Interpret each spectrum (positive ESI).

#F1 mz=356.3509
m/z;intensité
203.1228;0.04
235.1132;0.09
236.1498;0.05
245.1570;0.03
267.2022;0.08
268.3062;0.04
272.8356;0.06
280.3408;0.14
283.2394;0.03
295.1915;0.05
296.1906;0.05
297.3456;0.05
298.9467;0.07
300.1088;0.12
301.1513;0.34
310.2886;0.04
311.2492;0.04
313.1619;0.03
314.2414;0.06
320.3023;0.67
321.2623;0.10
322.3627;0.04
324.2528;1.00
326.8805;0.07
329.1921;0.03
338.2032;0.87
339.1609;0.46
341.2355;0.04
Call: Tentative composition C22H46NO2+. Observed at 589 s.

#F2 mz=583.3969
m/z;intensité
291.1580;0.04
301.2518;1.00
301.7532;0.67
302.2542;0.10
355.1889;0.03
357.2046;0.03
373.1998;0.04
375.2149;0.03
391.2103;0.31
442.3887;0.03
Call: Ion C36H55O6+, likely [M+H]+ of C36H54O6; structure open. A better scan would help confirm this. Observed at 593 s.
Peak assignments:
  301.2518 = C21H33O+
  391.2103 = C22H31O6+

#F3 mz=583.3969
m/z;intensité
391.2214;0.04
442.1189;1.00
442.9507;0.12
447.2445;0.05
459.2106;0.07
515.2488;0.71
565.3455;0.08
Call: Composition C36H55O6+; not identified further. A better scan would help confirm this. Some main peaks are unassigned, so the spectrum may be mixed. Observed at 593 s.

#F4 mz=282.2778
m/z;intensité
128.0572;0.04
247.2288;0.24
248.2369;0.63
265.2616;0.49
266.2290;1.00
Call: Tentative composition C18H36NO+. Some main peaks are unassigned, so the spectrum may be mixed. Observed at 596 s.

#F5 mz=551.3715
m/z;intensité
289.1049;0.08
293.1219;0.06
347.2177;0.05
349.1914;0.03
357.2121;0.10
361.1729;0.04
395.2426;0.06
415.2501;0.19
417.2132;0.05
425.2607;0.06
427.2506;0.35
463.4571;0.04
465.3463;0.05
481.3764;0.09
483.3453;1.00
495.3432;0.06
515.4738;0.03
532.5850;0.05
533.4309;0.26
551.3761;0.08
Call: Tentative composition C35H51O5+. A better scan would help confirm this. Observed at 597 s.
Peak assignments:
  289.1049 = C16H17O5+
  483.3453 = C31H47O4+ (loss of C4H4O)
  495.3432 = C32H47O4+ (loss of C3H4O)
  551.3761 = C35H51O5+ precursor

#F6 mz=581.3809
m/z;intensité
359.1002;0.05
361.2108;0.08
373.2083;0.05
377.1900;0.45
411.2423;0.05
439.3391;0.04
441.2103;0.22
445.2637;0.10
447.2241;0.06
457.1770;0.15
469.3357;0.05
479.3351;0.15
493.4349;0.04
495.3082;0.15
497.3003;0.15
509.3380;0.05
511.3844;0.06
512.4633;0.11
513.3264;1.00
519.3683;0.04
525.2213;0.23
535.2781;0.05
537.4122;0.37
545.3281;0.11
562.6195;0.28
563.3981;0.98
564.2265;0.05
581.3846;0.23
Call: Tentative composition C36H53O6+. A better scan would help confirm this. Some main peaks are unassigned, so the spectrum may be mixed. Observed at 597 s.

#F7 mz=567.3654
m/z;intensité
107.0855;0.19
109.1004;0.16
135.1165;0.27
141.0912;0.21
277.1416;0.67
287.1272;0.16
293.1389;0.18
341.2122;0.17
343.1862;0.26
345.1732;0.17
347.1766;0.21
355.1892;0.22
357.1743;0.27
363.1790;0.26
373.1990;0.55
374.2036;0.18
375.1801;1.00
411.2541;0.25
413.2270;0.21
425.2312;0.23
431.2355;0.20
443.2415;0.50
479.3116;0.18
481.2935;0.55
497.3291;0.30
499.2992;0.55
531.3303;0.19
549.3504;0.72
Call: Tentative composition C35H51O6+. Observed at 597 s.
Peak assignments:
  107.0855 = C8H11+
  109.1004 = C8H13+
  135.1165 = C10H15+
  141.0912 = C8H13O2+
  277.1416 = C16H21O4+
  287.1272 = C17H19O4+
  355.1892 = C22H27O4+
  363.1790 = C20H27O6+
  373.1990 = C22H29O5+
  375.1801 = C21H27O6+
  425.2312 = C26H33O5+
  443.2415 = C26H35O6+
  479.3116 = C31H43O4+ (loss of C4H8O2)
  481.2935 = C30H41O5+ (loss of C5H10O)

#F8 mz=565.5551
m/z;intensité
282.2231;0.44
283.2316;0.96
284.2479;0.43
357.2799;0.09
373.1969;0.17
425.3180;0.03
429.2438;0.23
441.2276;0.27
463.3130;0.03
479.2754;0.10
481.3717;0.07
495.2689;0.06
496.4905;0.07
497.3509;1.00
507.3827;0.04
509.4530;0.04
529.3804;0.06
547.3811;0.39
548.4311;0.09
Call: Tentative composition C36H71N2O2+. The selected precursor is its M+2 isotope peak. Observed at 599 s.

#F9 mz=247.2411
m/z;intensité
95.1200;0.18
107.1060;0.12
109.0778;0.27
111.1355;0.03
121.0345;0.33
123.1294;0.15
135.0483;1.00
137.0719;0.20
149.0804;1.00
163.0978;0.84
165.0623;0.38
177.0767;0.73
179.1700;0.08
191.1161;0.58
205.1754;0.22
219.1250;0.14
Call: Composition C18H31+; not identified further. A better scan would help confirm this. Some main peaks are unassigned, so the spectrum may be mixed. Observed at 599 s.

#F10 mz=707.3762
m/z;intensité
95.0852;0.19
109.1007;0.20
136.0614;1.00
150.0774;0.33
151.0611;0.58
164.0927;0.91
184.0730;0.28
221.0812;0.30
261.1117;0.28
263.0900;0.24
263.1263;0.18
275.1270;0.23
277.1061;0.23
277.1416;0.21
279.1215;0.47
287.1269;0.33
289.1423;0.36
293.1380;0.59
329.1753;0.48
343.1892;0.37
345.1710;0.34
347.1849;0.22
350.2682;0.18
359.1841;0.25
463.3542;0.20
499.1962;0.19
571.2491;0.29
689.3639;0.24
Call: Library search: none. No formula scored well. Neutral losses: H2O to 689.3639. Small ions: 109.1007 C8H13+, 95.0852 C7H11+. Observed at 600 s.

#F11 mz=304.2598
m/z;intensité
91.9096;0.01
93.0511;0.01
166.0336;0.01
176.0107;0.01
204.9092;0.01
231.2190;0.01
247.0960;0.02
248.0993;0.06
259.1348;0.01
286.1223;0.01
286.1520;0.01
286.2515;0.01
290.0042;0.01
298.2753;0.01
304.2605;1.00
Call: Tentative composition C18H35NNaO+. Another ion of the same compound would help confirm this. Observed at 601 s.

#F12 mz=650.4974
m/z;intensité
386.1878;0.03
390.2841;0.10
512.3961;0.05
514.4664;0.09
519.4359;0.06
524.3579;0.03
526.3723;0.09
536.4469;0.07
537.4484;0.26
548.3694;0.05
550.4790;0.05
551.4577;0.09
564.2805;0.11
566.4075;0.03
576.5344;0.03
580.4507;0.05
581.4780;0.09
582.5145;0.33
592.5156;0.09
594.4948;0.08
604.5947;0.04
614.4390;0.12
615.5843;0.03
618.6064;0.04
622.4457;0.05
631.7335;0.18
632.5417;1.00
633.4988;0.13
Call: Tentative composition C38H68NO7+. A better scan would help confirm this. Observed at 603 s.

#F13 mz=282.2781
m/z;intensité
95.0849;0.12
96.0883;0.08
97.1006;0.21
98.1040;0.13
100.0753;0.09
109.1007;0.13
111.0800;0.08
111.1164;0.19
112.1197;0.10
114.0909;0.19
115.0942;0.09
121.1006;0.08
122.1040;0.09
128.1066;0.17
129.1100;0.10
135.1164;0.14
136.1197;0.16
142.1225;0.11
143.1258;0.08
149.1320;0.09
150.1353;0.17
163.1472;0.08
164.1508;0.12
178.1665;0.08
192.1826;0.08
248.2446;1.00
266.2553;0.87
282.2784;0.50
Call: Composition C18H36NO+; not identified further. Some main peaks are unassigned, so the spectrum may be mixed. Observed at 605 s.

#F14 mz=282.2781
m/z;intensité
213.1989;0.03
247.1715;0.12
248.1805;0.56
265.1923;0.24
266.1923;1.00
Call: Tentative composition C18H36NO+. A better scan would help confirm this. Some main peaks are unassigned, so the spectrum may be mixed. Observed at 606 s.

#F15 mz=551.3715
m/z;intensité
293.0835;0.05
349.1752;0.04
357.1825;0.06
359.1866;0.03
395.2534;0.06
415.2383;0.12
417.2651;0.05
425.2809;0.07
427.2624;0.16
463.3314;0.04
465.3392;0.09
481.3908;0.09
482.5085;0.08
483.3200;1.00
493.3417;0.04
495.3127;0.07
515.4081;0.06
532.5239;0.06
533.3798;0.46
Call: Tentative composition C35H51O5+. A better scan would help confirm this. Some main peaks are unassigned, so the spectrum may be mixed. Observed at 606 s.

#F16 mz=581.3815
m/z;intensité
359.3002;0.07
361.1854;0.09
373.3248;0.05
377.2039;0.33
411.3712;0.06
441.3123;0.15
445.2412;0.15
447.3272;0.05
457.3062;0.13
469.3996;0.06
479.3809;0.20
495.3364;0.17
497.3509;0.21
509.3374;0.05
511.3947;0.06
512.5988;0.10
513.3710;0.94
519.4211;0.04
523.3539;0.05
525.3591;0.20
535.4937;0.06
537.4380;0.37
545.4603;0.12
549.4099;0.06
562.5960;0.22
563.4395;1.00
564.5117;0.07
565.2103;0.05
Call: Tentative composition C36H53O6+. A better scan would help confirm this. Some main peaks are unassigned, so the spectrum may be mixed. Observed at 606 s.

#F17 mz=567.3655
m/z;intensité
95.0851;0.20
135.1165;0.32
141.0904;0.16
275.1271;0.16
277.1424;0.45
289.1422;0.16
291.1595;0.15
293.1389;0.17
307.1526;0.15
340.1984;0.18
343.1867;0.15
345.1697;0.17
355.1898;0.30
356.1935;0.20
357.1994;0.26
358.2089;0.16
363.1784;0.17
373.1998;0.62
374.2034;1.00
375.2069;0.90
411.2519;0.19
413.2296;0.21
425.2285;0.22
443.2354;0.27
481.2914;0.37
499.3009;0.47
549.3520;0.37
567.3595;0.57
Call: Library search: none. No formula scored well. Small ions: 135.1165 C10H15+, 95.0851 C7H11+. Observed at 607 s.

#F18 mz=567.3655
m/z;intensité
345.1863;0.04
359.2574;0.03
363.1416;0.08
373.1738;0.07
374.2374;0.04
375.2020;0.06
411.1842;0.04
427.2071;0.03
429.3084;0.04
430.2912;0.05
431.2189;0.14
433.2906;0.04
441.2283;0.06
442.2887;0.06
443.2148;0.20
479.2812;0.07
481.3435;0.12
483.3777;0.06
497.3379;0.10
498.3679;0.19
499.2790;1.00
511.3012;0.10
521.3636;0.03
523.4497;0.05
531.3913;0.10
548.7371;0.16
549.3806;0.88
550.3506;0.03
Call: Tentative composition C35H51O6+. A better scan would help confirm this. Some main peaks are unassigned, so the spectrum may be mixed. Observed at 607 s.

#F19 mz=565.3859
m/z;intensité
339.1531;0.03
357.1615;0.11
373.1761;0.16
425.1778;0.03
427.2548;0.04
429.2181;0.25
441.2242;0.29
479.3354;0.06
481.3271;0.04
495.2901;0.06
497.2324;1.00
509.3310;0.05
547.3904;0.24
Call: Tentative composition C36H53O5+. A better scan would help confirm this. Some main peaks are unassigned, so the spectrum may be mixed. Observed at 608 s.

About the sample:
Source given for the study: soil microbial community
Mass spectrometer: LTQ Orbitrap Velos Pro
Study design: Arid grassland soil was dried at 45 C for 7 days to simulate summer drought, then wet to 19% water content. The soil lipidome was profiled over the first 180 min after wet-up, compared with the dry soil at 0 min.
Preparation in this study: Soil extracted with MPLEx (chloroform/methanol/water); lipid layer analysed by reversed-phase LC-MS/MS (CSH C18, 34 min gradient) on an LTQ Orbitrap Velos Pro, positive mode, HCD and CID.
This injection: method: LC-MS/MS positive mode, reversed-phase lipidomics; time: 30 min after wet-up; material: arid grassland soil; treatment: rewetting with water to 19% gravimetric water
Dataset: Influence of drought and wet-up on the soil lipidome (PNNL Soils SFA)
Keywords: soil lipidomics, drought, wet-up
